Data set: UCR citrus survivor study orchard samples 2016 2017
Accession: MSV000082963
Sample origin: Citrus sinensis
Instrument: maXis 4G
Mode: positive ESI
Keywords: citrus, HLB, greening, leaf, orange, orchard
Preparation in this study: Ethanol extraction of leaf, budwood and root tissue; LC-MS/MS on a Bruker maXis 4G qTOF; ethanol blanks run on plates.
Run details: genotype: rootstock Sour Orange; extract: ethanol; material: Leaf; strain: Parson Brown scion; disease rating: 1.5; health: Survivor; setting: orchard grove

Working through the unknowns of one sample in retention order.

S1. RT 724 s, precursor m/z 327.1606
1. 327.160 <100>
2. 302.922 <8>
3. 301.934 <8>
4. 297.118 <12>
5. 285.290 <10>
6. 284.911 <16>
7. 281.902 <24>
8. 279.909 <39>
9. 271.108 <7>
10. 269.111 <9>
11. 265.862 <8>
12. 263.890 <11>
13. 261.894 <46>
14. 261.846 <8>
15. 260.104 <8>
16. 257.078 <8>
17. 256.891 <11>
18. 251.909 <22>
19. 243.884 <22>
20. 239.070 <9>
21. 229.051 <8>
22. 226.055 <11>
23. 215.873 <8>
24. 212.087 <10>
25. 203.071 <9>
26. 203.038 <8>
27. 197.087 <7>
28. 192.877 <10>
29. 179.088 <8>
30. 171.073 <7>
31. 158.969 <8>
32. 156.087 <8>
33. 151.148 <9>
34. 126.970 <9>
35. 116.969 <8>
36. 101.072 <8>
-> Ion formula probably C20H23O4+. This scan alone may not settle the call. Some main peaks are unassigned, so the spectrum may be mixed.

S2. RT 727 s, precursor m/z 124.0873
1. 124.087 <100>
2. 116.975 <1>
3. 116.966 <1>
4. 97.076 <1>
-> Ion formula probably C6H10N3+. This scan alone may not settle the call.

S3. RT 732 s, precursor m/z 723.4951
1. 723.485 <28>
2. 721.470 <41>
3. 721.434 <26>
4. 676.614 <10>
5. 661.921 <9>
6. 613.490 <8>
7. 606.687 <9>
8. 600.519 <23>
9. 599.499 <53>
10. 598.491 <57>
11. 598.160 <8>
12. 597.490 <100> C39H65O4+ loss of C2H7O4P
13. 597.320 <11>
14. 596.480 <11>
15. 595.477 <9>
16. 595.448 <12> C35H64O5P+ loss of C6H8O3
17. 577.515 <9> C37H69O4+ loss of C4H3O4P
18. 575.444 <8>
19. 571.459 <8>
20. 510.788 <8>
21. 382.741 <10>
22. 344.774 <8>
23. 335.256 <8> C21H35O3+
24. 333.240 <7> C21H33O3+
25. 251.155 <8>
26. 245.217 <8>
27. 227.988 <8>
28. 221.146 <7>
29. 203.129 <7> C10H19O4+
30. 183.046 <34>
31. 164.927 <8>
32. 149.133 <10> C11H17+
33. 148.999 <12> C4H6O4P+
34. 135.122 <10>
35. 122.107 <8>
36. 93.069 <7> C7H9+
-> Ion formula probably C41H72O8P+. Confidence 0.57.
Structure candidates for C41H71O8P [M+H]+, most likely first: CCC=CCC=CCC=CCC=CCCCCC(=O)OC(COC(=O)CCCCCCCC=CCCCCCCCC)COP(=O)(O)OCC: 0.06; CCC=CCC=CCC=CCCCCCC(=O)OC(COC(=O)CCCCCCCCCC=CCC=CCCCCC)COP(=O)(O)OCC: 0.06; CCC=CCC=CCC=CCC=CCCCCCCC(=O)OC(COC(=O)CCCCCCCC=CCCCCCC)COP(=O)(O)OCC: 0.06; CCC=CCC=CCC=CCC=CCCCCCCCCC(=O)OC(COC(=O)CCCCCCCC=CCCCC)COP(=O)(O)OCC: 0.06; CCC=CCC=CCC=CCCCCCCCCCC(=O)OC(COC(=O)CCCCCCCC=CCC=CCCC)COP(=O)(O)OCC: 0.06; other: 0.70

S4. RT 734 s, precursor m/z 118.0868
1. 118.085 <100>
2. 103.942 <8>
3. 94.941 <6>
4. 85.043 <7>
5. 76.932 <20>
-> Ion formula probably C5H12NO2+. This scan alone may not settle the call.

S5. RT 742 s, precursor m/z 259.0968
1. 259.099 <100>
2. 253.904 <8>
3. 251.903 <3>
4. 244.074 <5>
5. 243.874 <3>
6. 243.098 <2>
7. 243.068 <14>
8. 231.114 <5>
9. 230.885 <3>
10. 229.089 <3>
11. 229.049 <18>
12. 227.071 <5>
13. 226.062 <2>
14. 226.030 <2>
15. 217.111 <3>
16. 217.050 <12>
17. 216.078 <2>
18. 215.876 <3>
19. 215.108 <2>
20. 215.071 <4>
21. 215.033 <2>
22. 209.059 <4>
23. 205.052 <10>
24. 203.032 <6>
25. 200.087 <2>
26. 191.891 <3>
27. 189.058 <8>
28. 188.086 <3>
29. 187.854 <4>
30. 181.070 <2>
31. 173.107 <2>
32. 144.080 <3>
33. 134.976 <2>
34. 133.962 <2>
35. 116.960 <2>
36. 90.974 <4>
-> Losses from the precursor: CH4O to 227.071, C3H6 to 217.050, CO2 to 215.108.

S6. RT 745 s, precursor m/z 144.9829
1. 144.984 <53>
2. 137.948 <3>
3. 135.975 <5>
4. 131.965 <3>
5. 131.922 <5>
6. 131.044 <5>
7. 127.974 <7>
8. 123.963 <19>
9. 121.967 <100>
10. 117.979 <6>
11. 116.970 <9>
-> Reads as inorganic or metal-containing ion. Confidence 0.80.

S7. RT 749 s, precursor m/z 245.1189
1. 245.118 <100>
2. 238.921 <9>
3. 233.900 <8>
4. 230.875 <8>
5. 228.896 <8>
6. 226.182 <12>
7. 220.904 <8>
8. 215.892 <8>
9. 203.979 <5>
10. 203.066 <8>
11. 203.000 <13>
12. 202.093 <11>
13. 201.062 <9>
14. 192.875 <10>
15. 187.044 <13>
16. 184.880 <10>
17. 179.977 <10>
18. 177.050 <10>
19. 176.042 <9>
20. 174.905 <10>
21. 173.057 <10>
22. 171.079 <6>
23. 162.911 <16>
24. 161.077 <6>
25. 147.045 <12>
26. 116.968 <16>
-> Ion formula probably C15H17O3+. This scan alone may not settle the call.

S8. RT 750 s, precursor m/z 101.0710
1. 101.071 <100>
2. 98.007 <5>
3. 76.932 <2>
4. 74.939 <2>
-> Ion formula probably C4H9N2O+.
